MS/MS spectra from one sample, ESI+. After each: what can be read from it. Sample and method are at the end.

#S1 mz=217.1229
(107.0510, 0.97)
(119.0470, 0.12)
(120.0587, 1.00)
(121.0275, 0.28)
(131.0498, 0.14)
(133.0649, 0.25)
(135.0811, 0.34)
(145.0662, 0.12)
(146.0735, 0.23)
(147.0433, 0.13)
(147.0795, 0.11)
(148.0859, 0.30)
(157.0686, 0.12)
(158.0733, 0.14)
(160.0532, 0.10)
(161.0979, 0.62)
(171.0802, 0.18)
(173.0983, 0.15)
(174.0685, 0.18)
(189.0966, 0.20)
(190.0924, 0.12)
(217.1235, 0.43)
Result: The ion is C14H17O2+. This scan alone may not settle the call. Much of the strong signal is not assigned to this ion. Observed at 5.3 min.

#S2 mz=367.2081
(135.0780, 0.04) "C7H12NaO+"
(135.1215, 0.02)
(171.1204, 0.02)
(205.1165, 0.03)
(207.0994, 1.00) "C10H16NaO3+"
(208.1046, 0.14)
(215.0465, 0.02)
(220.1062, 0.02)
(221.1148, 0.12) "C11H18NaO3+"
(224.1260, 0.07)
(233.1196, 0.03)
(242.1404, 0.04)
(243.1415, 0.03)
(279.1136, 0.04)
(333.2048, 0.09)
(334.2026, 0.05)
Result: A weak lead: FA 18:2;O4, C18H32O6, [M+Na]+. (p = 0.52). Observed at 5.3 min.

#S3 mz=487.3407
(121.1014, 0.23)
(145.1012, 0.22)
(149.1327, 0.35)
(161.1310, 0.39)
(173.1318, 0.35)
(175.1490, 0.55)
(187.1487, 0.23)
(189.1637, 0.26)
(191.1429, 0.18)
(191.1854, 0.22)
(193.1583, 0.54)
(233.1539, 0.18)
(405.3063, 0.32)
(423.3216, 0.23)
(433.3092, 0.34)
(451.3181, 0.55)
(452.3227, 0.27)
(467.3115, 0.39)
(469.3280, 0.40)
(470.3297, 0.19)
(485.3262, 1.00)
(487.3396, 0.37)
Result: The ion is C30H47O5+. Observed at 5.4 min.

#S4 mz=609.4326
(169.1361, 0.03)
(183.1489, 0.37) "C10H19N2O+"
(184.1531, 0.06)
(197.1269, 0.04)
(201.1597, 0.20) "C10H21N2O2+"
(202.1622, 0.02)
(211.1439, 1.00) "C11H19N2O2+"
(212.1445, 0.07)
(215.1790, 0.02)
(310.2118, 0.12)
(323.2445, 0.06)
(324.2273, 0.90)
(325.2294, 0.21)
(381.2845, 0.03)
(395.2630, 0.04) "C15H35N6O6+"
(409.2793, 0.24) "C16H37N6O6+"
(410.2844, 0.07)
(607.3900, 0.02)
(609.4302, 0.03) "C31H57N6O6+ precursor"
Result: C31H57N6O6+; most likely C31H56N6O6 as [M+H]+. No structure assigned. (p = 0.82). Observed at 5.7 min.
Candidates for C31H56N6O6 [M+H]+, with the chance of each: CCC(C)C(NC(=O)C1CCCN1)C(=O)NC(CC(C)C)C(=O)NC(C)(C)C(=O)N1CCCC1C(=O)NC(CO)C(C)C: 0.13 | something else: 0.87

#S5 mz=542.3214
(101.0727, 0.05)
(104.1092, 0.29)
(123.1167, 0.03)
(128.0717, 0.05) "C6H10NO2+"
(135.1161, 0.02)
(146.9825, 0.29) "C2H5NaO4P+"
(176.9923, 0.02)
(256.1286, 0.31)
(257.1316, 0.06)
(337.2747, 0.19) "C21H37O3+"
(338.2743, 0.04)
(355.1983, 0.06)
(356.2016, 0.02)
(359.2550, 0.03)
(439.2224, 0.04)
(483.2481, 1.00) "C23H41NaO7P+ (loss of C3H9N)"
(484.2529, 0.26)
(485.2553, 0.08)
(542.3212, 0.07) "C26H50NNaO7P+ precursor"
Result: C26H50NNaO7P+; most likely C26H50NO7P as [M+Na]+. No structure assigned. Class: Glycerophospholipids. (p = 0.95). Observed at 5.8 min.

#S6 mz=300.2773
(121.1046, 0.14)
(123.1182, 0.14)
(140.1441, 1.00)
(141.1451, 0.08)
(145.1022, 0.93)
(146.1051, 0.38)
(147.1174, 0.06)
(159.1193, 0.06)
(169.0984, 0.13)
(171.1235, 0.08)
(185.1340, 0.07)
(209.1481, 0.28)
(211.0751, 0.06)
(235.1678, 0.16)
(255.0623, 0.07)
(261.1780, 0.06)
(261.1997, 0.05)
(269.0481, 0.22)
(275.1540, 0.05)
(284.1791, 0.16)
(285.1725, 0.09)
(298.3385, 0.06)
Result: No confident formula. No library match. Observed at 5.1 min.

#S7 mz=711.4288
(135.0775, 0.02)
(205.1199, 0.07) "C11H18NaO2+"
(207.0993, 1.00) "C10H16NaO3+"
(208.1020, 0.12)
(221.1145, 0.22) "C11H18NaO3+"
(222.1192, 0.03)
(233.1163, 0.03)
(279.1212, 0.09) "C13H20NaO5+"
(333.2035, 0.24) "C18H30NaO4+"
(334.2071, 0.06)
(367.2079, 0.89)
(368.2120, 0.18)
(369.2130, 0.02)
Result: Best ion formula, uncertain: C36H64NaO12+. (p = 0.63). Observed at 5.3 min.

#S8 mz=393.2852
(209.1292, 0.09) "C11H17N2O2+"
(218.1290, 0.03)
(275.1779, 0.03)
(292.2018, 0.10) "C16H26N3O2+"
(293.1855, 0.08) "C16H25N2O3+"
(302.1854, 0.15)
(303.1887, 0.03)
(358.2453, 0.02)
(376.2581, 1.00) "C21H34N3O3+ (loss of NH3)"
(377.2611, 0.22)
(378.2666, 0.03)
Result: Tentatively CC(C)(C)C(=O)Nc1cc(NC(=O)C(C)(C)C)cc(NC(=O)C(C)(C)C)c1 (C21H33N3O3, [M+NH4]+). Class: Benzene and substituted derivatives. (p = 0.67). Observed at 5.2 min.
Candidates for C21H33N3O3 [M+NH4]+, with the chance of each: CC(C)(C)C(=O)Nc1cc(NC(=O)C(C)(C)C)cc(NC(=O)C(C)(C)C)c1: 0.67 | N-[3,5-bis(2-methylbutanoylamino)phenyl]-2-methylbutanamide, CCC(C)C(=O)Nc1cc(NC(=O)C(C)CC)cc(NC(=O)C(C)CC)c1: 0.05 | something else: 0.28

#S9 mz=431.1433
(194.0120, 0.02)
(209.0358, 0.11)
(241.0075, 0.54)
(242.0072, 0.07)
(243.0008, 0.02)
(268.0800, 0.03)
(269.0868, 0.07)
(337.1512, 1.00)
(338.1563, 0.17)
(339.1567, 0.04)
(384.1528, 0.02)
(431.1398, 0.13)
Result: Best ion formula, uncertain: C20H28N2NaO3S2+. Observed at 5.6 min.

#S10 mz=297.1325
(95.0537, 0.05)
(95.0883, 0.06)
(97.1039, 0.05)
(105.0723, 0.38)
(107.0851, 0.12) "C8H11+"
(108.0908, 0.05)
(128.0572, 0.05)
(130.0796, 0.05)
(132.0893, 0.05)
(133.0656, 1.00) "C9H9O+"
(134.0652, 0.31)
(143.0535, 0.06)
(145.1030, 0.41)
(166.0546, 0.05)
(170.0492, 0.06)
(171.1130, 0.08)
(173.1136, 0.05)
(179.0805, 0.07)
(197.1316, 0.05)
(219.2081, 0.05)
(253.1443, 0.05) "C14H21O4+ (loss of CO2)"
(269.1758, 0.06)
Result: Best ion formula, uncertain: C15H21O6+. (p = 0.61). Observed at 5.1 min.

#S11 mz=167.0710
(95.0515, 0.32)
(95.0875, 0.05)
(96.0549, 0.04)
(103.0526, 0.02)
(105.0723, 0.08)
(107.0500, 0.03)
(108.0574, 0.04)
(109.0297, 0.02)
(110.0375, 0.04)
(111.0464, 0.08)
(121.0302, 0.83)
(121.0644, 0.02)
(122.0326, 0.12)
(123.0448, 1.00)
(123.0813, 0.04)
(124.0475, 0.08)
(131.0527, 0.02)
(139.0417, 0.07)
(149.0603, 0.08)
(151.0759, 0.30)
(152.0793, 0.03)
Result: Best ion formula, uncertain: C9H11O3+. Observed at 5.4 min.

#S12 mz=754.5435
(184.1373, 0.03)
(213.1606, 0.03)
(231.2061, 0.03)
(255.1700, 0.41) "C13H23N2O3+"
(256.1732, 0.05)
(270.1808, 0.05) "C13H24N3O3+"
(270.2180, 0.07) "C14H28N3O2+"
(340.2582, 0.38)
(341.2618, 0.08)
(368.2538, 1.00)
(369.2566, 0.24)
(370.2588, 0.03)
(439.3273, 0.04)
(467.3218, 0.59)
(468.3257, 0.15)
(469.3272, 0.03)
(524.3426, 0.35)
(525.3455, 0.12)
(637.4239, 0.03)
(736.5303, 0.06) "C38H70N7O7+ (loss of H2O)"
(751.9530, 0.06)
(752.4523, 0.06)
Result: [M+H]+ of C38H71N7O8; a weak lead is Hypocrin NPDG C, CCCCCCCC(=O)NC(C)(C)C(=O)NCC(=O)NC(CC(C)C)C(=O)NC(C)(C)C(=O)NCC(=O)NC(C(=O)NC(CO)CC(C)C)C(C)CC or something close to it. Class: Polypeptides. (p = 0.52). Observed at 6.1 min.

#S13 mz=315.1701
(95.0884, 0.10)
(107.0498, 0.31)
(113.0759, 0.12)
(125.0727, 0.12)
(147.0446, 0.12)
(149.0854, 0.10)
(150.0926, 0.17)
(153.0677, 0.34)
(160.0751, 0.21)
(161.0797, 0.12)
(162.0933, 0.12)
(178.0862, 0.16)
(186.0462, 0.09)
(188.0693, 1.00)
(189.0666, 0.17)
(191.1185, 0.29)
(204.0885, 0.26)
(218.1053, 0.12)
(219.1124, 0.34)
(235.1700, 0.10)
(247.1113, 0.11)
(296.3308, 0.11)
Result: Fragments with one fitting formula: 107.0498 C7H7O+. No confident formula. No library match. Observed at 5.7 min.

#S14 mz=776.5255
(319.2263, 0.01)
(339.2878, 0.01)
(409.2852, 0.01)
(461.3103, 0.01)
(479.2678, 0.01)
(631.4076, 0.01)
(758.5172, 0.01) "C38H69N7NaO7+ (loss of H2O)"
(759.5142, 0.01)
(774.5063, 0.02)
(776.5268, 1.00) "C38H71N7NaO8+ precursor"
Result: Best ion formula, uncertain: C38H71N7NaO8+. Class: Polypeptides. This ion alone may not settle the call. (p = 0.88). Observed at 6.0 min.

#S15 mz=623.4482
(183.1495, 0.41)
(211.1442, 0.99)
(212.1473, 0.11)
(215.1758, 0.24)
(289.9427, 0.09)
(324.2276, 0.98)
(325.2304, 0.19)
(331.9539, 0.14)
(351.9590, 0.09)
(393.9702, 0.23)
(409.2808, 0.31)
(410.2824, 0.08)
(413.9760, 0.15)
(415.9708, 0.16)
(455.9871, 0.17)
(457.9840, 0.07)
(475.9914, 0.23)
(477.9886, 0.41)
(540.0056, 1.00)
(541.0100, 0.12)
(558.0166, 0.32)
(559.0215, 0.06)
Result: Best ion formula, uncertain: C32H59N6O6+. Observed at 6.2 min.

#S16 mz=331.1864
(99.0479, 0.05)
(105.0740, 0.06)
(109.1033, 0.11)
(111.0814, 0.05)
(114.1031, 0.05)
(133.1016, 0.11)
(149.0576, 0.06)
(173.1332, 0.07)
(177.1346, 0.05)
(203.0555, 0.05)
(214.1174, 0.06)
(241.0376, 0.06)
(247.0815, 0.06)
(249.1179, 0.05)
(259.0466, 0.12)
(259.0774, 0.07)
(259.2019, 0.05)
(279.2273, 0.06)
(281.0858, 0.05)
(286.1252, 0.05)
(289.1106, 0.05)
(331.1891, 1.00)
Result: Best ion formula, uncertain: C18H28NaO4+. This scan alone may not settle the call. Observed at 5.4 min.

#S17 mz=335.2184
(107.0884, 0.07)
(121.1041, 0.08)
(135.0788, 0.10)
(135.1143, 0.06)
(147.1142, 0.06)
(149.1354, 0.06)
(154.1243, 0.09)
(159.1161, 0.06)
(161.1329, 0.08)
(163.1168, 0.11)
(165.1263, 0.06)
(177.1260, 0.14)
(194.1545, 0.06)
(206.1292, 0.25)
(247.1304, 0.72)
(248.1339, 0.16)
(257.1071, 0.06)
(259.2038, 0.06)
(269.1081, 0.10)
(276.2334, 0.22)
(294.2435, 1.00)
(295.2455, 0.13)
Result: The ion is C18H32NaO4+. Much of the strong signal is not assigned to this ion. Observed at 6.1 min.

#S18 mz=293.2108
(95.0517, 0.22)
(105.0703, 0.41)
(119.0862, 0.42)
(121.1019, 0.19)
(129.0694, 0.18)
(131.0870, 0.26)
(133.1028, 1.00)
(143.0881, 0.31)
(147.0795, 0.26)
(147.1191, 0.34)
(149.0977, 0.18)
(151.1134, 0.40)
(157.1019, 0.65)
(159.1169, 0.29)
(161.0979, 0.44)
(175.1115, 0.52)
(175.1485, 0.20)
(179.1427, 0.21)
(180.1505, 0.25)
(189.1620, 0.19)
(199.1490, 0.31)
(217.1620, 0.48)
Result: The ion is C18H29O3+. Observed at 5.3 min.

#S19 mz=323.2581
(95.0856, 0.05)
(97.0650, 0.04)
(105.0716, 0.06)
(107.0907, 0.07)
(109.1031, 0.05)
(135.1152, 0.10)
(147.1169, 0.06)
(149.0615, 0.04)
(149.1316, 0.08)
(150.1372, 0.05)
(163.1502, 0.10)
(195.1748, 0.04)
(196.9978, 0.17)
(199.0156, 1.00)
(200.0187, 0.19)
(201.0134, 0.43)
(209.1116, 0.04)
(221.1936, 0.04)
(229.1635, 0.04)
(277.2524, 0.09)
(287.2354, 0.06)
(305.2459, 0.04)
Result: Best ion formula, uncertain: C20H35O3+. Much of the strong signal is not assigned to this ion. Observed at 5.8 min.

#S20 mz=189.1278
(103.0543, 0.05) "C8H7+ (loss of C5H10O)"
(105.0709, 0.20) "C8H9+ (loss of C5H8O)"
(107.0502, 1.00) "C7H7O+ (loss of C6H10)"
(115.0582, 0.04)
(119.0506, 0.07)
(121.0654, 0.26) "C8H9O+ (loss of C5H8)"
(128.0626, 0.10)
(131.0491, 0.19) "C9H7O+ (loss of C4H10)"
(131.0846, 0.04)
(132.0563, 0.27) "C9H8O+•"
(133.0643, 0.24) "C9H9O+ (loss of C4H8)"
(133.1012, 0.08) "C10H13+ (loss of C3H4O)"
(134.0688, 0.08)
(135.0800, 0.03)
(141.0696, 0.03)
(145.0663, 0.16)
(146.0733, 0.51) "C10H10O+•"
(147.0797, 0.05) "C10H11O+ (loss of C3H6)"
(159.0810, 0.06) "C11H11O+ (loss of C2H6)"
(161.0954, 0.54) "C11H13O+ (loss of C2H4)"
(162.0972, 0.09)
(189.1293, 0.06) "C13H17O+ precursor"
Result: Best ion formula, uncertain: C13H17O+. This spectrum alone may not be enough to confirm it. (p = 0.80). Observed at 5.2 min.

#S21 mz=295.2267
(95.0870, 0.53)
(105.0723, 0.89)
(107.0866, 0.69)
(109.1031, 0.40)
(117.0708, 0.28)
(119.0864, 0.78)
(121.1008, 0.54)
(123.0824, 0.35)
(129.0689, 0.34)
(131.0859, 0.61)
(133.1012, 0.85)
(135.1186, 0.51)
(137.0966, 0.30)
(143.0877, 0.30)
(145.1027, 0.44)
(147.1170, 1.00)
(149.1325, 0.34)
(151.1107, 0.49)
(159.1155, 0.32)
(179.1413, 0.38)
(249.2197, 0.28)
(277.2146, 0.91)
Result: The ion is C18H31O3+. This scan alone may not settle the call. Observed at 6.1 min.

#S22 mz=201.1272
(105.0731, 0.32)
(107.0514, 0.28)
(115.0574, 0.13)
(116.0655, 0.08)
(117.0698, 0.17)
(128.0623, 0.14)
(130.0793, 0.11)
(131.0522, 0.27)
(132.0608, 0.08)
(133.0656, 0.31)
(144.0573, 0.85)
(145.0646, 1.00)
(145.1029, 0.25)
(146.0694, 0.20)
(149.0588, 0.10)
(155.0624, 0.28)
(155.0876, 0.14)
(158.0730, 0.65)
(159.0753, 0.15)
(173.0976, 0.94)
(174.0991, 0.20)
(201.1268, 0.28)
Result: Best ion formula, uncertain: C14H17O+. This spectrum alone may not be enough to confirm it. Observed at 5.3 min.

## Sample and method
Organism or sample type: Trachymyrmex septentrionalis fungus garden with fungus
Mass spectrometer: maXis
Extract: dichloromethane-methanol 2:1
Material: fungus garden
Strain: JKS1884
Method: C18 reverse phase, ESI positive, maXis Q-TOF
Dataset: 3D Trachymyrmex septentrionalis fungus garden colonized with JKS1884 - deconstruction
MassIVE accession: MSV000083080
